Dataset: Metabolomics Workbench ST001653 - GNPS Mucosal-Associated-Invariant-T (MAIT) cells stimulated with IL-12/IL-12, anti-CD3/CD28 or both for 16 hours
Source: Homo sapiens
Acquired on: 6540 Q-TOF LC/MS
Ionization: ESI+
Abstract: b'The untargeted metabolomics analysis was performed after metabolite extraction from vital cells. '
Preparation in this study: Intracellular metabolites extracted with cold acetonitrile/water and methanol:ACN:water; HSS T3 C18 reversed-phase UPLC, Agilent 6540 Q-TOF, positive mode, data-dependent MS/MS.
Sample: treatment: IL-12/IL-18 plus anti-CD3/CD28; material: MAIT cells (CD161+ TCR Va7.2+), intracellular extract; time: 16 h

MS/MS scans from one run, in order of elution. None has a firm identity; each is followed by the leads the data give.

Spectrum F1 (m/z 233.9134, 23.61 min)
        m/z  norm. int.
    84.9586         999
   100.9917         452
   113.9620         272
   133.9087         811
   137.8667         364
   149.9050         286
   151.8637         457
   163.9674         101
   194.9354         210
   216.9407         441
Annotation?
Reads as inorganic or metal-containing ion.

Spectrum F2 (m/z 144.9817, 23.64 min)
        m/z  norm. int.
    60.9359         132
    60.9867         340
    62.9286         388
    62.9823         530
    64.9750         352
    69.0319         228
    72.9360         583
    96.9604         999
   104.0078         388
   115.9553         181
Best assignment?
Reads as inorganic or metal-containing ion.

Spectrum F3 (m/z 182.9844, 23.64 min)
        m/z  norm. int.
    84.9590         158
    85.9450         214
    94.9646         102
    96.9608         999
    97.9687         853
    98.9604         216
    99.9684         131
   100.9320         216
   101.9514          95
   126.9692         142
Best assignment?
Reads as inorganic or metal-containing ion.

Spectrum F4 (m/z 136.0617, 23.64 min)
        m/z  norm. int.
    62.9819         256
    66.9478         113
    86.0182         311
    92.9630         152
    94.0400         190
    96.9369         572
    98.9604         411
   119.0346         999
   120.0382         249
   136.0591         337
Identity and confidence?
The ion is C5H6N5+. Some main peaks are unassigned, so the spectrum may be mixed.

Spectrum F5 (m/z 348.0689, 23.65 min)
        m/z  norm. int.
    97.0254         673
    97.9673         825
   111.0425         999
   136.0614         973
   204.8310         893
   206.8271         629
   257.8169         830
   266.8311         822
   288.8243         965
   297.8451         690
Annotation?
Reads as inorganic or metal-containing ion.

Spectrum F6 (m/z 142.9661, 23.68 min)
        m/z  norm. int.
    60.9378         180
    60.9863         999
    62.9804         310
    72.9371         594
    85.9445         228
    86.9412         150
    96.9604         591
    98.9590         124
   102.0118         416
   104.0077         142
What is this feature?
Reads as inorganic or metal-containing ion.

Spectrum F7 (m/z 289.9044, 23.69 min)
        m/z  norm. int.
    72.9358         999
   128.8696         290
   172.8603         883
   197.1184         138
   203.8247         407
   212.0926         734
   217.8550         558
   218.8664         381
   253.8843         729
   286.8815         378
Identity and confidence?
Reads as inorganic or metal-containing ion.

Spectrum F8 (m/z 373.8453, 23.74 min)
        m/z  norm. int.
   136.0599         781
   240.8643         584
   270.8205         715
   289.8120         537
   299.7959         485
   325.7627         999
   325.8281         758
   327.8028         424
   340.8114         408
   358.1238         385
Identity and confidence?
Reads as inorganic or metal-containing ion.

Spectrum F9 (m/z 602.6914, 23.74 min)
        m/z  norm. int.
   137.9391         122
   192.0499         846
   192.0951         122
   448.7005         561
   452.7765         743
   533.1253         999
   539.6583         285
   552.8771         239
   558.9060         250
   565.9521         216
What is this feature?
Reads as inorganic or metal-containing ion.

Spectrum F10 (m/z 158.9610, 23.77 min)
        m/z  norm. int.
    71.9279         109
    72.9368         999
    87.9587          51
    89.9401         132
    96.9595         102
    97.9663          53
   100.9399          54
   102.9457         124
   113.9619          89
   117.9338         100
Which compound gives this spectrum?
Reads as inorganic or metal-containing ion.

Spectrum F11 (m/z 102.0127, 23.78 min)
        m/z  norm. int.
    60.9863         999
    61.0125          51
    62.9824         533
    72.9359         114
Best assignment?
Reads as inorganic or metal-containing ion. This scan alone may not settle the call.

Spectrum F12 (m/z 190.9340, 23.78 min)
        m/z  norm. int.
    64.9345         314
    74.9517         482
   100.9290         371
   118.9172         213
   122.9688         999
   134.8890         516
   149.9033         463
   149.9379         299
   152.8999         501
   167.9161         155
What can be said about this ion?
Reads as inorganic or metal-containing ion.

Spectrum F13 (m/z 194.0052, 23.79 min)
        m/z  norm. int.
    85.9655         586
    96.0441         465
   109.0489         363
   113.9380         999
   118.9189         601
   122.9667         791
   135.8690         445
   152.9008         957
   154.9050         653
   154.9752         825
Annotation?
Reads as inorganic or metal-containing ion.

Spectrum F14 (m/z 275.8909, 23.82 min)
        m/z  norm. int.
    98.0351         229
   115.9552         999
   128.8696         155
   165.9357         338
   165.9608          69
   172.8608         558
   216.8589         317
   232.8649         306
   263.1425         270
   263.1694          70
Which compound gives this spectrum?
Reads as inorganic or metal-containing ion.

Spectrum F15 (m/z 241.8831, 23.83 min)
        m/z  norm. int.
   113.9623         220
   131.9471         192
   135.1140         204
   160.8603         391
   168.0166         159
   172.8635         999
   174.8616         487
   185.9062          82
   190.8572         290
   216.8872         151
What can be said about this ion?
Reads as inorganic or metal-containing ion.

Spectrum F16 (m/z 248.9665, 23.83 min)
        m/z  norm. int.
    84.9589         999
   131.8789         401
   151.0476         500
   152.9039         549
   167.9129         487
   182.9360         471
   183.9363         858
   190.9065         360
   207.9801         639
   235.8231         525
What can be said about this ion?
Reads as inorganic or metal-containing ion.

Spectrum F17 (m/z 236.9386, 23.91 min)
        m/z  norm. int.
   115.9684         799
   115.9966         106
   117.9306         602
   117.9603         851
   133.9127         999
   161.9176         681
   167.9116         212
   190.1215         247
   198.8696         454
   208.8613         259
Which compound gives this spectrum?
Reads as inorganic or metal-containing ion.

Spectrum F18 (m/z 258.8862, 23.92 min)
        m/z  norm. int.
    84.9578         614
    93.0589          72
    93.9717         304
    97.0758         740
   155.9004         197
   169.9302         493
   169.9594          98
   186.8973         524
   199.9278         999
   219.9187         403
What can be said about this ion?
Reads as inorganic or metal-containing ion.
